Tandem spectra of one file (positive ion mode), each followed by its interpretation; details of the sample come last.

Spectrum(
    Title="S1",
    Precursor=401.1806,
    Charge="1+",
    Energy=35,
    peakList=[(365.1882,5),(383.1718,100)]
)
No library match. Tentative formulas, best first: C19H29O9+ 0.95. If right, neutral C19H28O9, [M+H]+. RT 2512 s.

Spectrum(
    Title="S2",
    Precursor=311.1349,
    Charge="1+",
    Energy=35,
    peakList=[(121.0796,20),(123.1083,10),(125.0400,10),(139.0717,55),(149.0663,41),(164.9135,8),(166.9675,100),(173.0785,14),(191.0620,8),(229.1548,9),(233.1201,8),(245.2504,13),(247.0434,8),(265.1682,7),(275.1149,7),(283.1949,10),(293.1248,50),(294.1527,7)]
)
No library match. No confident formula. Neutral losses: H2O to 293.1248. RT 1779 s.

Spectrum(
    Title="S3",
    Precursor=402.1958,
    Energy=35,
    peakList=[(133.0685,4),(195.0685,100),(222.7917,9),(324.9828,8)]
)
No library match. No confident formula. The spectrum may be mixed. RT 1652 s.

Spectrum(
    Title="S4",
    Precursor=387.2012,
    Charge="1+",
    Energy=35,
    peakList=[(137.1161,6),(161.0889,3),(167.1298,5),(177.1374,6),(189.1525,9),(207.0681,38),(225.0750,100,"C11H13O5+"),(267.1156,11),(327.1023,4),(343.1852,4),(351.1012,4),(369.1627,38)]
)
Tentative composition C19H31O8+. This spectrum alone may not be enough to confirm it. RT 2309 s.
Chance of each structure for C19H30O8 [M+H]+: CC(=O)C=CC12OC1(C)CC(OC1OC(CO)C(O)C(O)C1O)CC2(C)C, p=0.12; CC(=O)C=CC12OC(CC1(C)C)CC2(C)OC1OC(CO)C(O)C(O)C1O, p=0.03; something else, p=0.85

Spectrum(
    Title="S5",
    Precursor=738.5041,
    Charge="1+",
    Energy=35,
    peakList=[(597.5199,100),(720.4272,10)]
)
Tentative composition C41H73NO8P+. A better scan would help confirm this. RT 5191 s.

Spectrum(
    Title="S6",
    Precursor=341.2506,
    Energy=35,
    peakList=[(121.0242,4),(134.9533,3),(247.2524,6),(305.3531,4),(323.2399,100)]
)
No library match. Tentative formulas, best first: C20H37O2S+ 0.09. Neutral losses: H2O to 323.2399. RT 4925 s.

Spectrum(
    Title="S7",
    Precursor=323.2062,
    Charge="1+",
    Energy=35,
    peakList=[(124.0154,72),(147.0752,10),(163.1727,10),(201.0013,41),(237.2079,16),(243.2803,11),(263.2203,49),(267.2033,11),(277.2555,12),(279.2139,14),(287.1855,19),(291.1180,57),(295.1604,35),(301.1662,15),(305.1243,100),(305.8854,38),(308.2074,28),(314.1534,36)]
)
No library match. No confident formula. Neutral losses: 2 H2O to 287.1855. RT 2457 s.

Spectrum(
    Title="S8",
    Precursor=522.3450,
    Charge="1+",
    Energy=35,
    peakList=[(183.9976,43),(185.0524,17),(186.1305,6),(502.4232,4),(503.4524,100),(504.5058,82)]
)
Tentative composition C26H51NO7P+. What was isolated is the M+2 isotope of that ion. RT 4983 s.

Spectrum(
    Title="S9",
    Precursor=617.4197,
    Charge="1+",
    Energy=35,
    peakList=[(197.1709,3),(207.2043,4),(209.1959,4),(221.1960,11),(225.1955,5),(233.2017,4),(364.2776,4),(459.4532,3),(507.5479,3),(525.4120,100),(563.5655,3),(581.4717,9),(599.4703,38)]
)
Tentative composition C40H57O5+. RT 4248 s.

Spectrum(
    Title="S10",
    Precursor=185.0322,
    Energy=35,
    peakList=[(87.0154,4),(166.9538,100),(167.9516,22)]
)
Reads as inorganic or metal-containing ion. RT 712 s.

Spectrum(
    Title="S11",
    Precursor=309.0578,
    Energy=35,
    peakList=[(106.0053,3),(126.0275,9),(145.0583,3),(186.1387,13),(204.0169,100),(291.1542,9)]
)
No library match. No confident formula. RT 716 s.

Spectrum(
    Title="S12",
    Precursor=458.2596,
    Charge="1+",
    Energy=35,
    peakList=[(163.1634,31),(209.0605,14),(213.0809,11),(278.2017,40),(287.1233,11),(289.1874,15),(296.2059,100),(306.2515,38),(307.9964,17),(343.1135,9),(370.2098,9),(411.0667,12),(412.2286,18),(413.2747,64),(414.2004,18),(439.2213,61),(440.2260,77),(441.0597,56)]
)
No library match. No confident formula. Neutral losses: C6H10O5 to 296.2059. RT 2300 s.

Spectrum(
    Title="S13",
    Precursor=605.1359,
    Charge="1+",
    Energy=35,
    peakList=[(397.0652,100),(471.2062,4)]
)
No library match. Tentative formulas, best first: C19H36NaO16P2+ 0.10. RT 991 s.

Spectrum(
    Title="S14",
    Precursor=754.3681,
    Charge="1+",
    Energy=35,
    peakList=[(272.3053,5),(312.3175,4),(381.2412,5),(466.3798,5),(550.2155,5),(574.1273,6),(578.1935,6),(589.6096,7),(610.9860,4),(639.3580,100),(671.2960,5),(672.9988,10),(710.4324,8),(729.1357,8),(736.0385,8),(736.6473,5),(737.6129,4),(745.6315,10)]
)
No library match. Tentative formulas, best first: C44H53FN3O5S+ 0.08. RT 2076 s.

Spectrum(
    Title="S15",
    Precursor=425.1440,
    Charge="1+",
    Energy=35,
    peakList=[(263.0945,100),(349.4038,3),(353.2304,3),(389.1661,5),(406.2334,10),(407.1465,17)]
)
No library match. Tentative formulas, best first: C14H26N4O9P+ 0.08. RT 2470 s.

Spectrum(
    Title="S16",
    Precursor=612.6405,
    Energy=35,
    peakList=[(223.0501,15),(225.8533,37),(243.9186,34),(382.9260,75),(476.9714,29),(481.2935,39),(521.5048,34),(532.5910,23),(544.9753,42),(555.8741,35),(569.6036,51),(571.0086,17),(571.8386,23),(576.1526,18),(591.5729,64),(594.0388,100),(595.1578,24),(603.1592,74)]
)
Reads as inorganic or metal-containing ion. RT 361 s.

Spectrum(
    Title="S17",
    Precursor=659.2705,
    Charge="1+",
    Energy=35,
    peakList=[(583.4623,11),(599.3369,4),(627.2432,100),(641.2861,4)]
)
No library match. Tentative formulas, best first: C34H43O13+ 0.35. Neutral losses: CH4O to 627.2432. RT 3918 s.

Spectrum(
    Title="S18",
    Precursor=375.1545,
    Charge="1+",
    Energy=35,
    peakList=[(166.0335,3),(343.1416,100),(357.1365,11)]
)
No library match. Tentative formulas, best first: C19H23N2O6+ 0.50. If right, neutral C19H22N2O6, [M+H]+. RT 2829 s.

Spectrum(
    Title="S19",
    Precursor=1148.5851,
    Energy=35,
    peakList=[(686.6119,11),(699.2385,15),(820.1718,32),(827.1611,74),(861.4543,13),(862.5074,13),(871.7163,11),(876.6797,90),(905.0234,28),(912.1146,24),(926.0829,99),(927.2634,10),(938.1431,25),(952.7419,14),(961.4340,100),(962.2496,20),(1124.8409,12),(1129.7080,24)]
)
Tentative composition C55H90NO24+. Some main peaks are unassigned, so the spectrum may be mixed. The spectrum may be mixed. RT 3697 s.

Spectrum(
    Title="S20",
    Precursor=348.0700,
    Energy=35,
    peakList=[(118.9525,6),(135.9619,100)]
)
Reads as inorganic or metal-containing ion. RT 836 s.

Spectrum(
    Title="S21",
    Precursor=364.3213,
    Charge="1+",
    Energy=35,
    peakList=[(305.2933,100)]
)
Tentative composition C23H42NO2+. Some main peaks are unassigned, so the spectrum may be mixed. RT 4417 s.

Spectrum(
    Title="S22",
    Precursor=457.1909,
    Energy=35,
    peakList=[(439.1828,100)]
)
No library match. Tentative formulas, best first: C19H29N4O9+ 0.09. RT 2131 s.

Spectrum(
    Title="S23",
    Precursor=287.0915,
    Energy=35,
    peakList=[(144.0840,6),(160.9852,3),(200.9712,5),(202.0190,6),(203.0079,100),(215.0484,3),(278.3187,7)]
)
Ion formula C16H15O5+; adduct and structure open. A better scan would help confirm this. Some main peaks are unassigned, so the spectrum may be mixed. RT 4988 s.

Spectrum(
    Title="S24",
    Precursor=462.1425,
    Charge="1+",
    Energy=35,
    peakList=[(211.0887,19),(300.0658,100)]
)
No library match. Tentative formulas, best first: C21H25N3O7P+ 0.19. RT 2318 s.

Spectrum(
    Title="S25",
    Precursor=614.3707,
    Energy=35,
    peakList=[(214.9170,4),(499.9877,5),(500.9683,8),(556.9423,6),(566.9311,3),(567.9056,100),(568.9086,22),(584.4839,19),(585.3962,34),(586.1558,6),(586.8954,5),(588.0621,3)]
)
Tentative composition C36H48N5O4+. Some main peaks are unassigned, so the spectrum may be mixed. RT 589 s.

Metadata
Listed for the study as a whole: Petroselinum crispum, blank sample
Acquired on: LTQ-FT (Thermo Fisher Scientific)
Run details: organism: Petroselinum crispum; cultivar: Paramount; treatment: cultivation shelf grown; tissue: shoot
Study: LC-MS analysis of parsley
Repository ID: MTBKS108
